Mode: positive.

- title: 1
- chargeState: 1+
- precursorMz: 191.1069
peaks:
- 103.055 | 73 C8H7+;
- 117.070 | 90 C9H9+;
- 131.050 | 118 C9H7O+;
- 131.086 | 73 C10H11+;
- 133.065 | 144 C9H9O+;
- 135.081 | 72 C9H11O+;
- 145.101 | 999 C11H13+;
- 146.105 | 98;
- 149.023 | 388;
- 150.026 | 138;
- 163.075 | 65 C10H11O2+;
- 173.096 | 456 C12H13O+;
- 173.133 | 54;
- 191.107 | 200 C12H15O2+ precursor
//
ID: Ion C12H15O2+, likely [M+H]+ of C12H14O2; structure open. (p = 0.82). Observed at 292 s.
Structure candidates for C12H14O2 [M+H]+, most likely first: Butylphthalide, CCCCC1OC(=O)c2ccccc21, p=0.23 | other, p=0.77

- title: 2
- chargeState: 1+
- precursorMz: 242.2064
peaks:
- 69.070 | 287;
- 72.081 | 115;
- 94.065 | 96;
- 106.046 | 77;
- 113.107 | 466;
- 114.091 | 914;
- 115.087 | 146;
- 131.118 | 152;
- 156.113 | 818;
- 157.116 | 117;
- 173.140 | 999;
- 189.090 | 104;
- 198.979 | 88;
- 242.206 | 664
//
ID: No annotation. Observed at 141 s.

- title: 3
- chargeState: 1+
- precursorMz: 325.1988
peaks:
- 123.042 | 99 C5H8NaO2+;
- 179.069 | 38;
- 209.079 | 36 C9H14NaO4+;
- 237.110 | 126 C11H18NaO4+;
- 267.120 | 44 C12H20NaO5+;
- 302.934 | 34;
- 325.199 | 999 C16H30NaO5+ precursor
//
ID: Ion C16H30NaO5+, likely [M+Na]+ of C16H30O5; structure open. (p = 0.70). Observed at 427 s.

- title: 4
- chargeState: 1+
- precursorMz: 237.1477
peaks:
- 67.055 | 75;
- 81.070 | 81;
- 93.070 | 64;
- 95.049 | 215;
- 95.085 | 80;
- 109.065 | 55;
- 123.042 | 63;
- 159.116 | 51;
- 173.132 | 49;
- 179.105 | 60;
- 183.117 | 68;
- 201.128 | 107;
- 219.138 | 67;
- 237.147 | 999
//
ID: Mass differences fit H2O to 219.138, 3 H2O to 183.117, CH2O2 + H2O to 173.132. By mass alone: 109.065 C7H9O+, 95.085 C7H11+, 95.049 C6H7O+, 93.070 C7H9+, 81.070 C6H9+, 67.055 C5H7+. Observed at 223 s.

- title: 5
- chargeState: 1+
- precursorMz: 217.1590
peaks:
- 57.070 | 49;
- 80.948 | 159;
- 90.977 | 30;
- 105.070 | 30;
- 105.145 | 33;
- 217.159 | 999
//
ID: Tentative composition C15H21O+. Observed at 366 s.

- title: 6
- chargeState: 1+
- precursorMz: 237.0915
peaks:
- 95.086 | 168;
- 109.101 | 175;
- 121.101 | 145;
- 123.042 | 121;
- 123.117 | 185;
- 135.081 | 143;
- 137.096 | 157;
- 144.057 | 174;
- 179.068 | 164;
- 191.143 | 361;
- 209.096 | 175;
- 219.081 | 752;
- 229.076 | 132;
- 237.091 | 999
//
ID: Tentative composition C16H13O2+. A better scan would help confirm this. Observed at 283 s.

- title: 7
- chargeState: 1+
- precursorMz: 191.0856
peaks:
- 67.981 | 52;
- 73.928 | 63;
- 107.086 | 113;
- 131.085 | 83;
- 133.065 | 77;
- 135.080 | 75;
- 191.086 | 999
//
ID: Tentative composition C15H11+. May be an in-source fragment. Observed at 370 s.

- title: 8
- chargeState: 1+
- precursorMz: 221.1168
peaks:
- 57.070 | 183 C4H9+;
- 81.070 | 189 C6H9+;
- 90.977 | 448;
- 95.086 | 220 C7H11+;
- 121.101 | 130 C9H13+;
- 133.101 | 143 C10H13+;
- 157.018 | 224;
- 161.096 | 217 C11H13O+;
- 165.055 | 431 C9H9O3+;
- 175.028 | 313;
- 175.113 | 150 C12H15O+;
- 179.107 | 562 C11H15O2+;
- 203.180 | 303;
- 221.116 | 999 C13H17O3+ precursor
//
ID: Tentative composition C13H17O3+. (p = 0.55). Observed at 379 s.

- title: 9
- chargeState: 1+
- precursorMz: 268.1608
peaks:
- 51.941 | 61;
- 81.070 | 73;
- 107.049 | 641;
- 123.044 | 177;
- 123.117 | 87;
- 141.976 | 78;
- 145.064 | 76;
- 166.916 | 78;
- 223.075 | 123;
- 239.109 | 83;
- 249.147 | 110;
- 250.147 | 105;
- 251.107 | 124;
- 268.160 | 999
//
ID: Unknown. Observed at 183 s.

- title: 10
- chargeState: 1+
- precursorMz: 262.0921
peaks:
- 81.034 | 428 C5H5O+;
- 84.045 | 263 C4H6NO+;
- 84.081 | 319 C5H10N+;
- 85.029 | 269 C4H5O2+;
- 97.029 | 543 C5H5O2+;
- 131.058 | 261;
- 180.066 | 731 C9H10NO3+;
- 216.087 | 309 C9H14NO5+;
- 216.123 | 467;
- 226.071 | 437 C10H12NO5+;
- 226.107 | 306;
- 244.082 | 332 C10H14NO6+;
- 244.118 | 999;
- 262.093 | 314 C10H16NO7+ precursor
//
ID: Composition C10H16NO7+; not identified further. (p = 0.94). Observed at 20 s.

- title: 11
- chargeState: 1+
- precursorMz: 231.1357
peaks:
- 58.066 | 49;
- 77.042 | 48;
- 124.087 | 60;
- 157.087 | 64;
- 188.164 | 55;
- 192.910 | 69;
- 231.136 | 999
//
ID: Tentative composition C13H20NaO2+. This ion alone may not settle the call. Observed at 336 s.

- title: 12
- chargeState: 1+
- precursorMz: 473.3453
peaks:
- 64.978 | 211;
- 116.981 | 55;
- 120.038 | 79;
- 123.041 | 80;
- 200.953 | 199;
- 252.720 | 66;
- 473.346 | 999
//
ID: Tentative composition C24H50NaO7+. This ion alone may not settle the call. Observed at 423 s.

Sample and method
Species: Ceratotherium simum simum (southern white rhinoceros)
Instrument: Q Exactive
This injection: method: C18 reverse phase, positive ESI, Q Exactive; setting: zoo; extract: methanol-water (1:1); material: feces; health: healthy; latitude and longitude as deposited: 32.88 N, 117.23 W; sex: female
Dataset: SD Zoo - Rhino fecal samples 2019
Tags: Rhino, fecal
MassIVE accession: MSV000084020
